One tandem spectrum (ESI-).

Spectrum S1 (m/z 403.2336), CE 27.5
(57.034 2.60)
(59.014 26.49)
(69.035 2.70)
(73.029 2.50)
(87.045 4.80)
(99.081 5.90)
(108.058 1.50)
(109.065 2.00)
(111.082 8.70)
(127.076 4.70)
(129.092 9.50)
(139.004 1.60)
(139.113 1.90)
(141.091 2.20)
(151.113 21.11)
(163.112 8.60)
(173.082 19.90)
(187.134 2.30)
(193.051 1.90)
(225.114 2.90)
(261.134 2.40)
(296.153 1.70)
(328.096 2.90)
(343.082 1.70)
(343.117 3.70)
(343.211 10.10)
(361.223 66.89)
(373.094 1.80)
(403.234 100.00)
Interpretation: Tentative composition C20H35O8-. Estimated probability 0.87.
Assigned peaks: 59.014 C2H3O2-; 69.035 C4H5O-; 87.045 C4H7O2-; 99.081 C6H11O-; 111.082 C7H11O-; 127.076 C7H11O2-; 129.092 C7H13O2-; 151.113 C10H15O-; 173.082 C8H13O4-; 225.114 C12H17O4-; 361.223 C18H33O7- (loss of C2H2O); 403.234 C20H35O8- (precursor)

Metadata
Species named by the depositors: Selaginella moellendorffii
Acquired on: Q Exactive
Data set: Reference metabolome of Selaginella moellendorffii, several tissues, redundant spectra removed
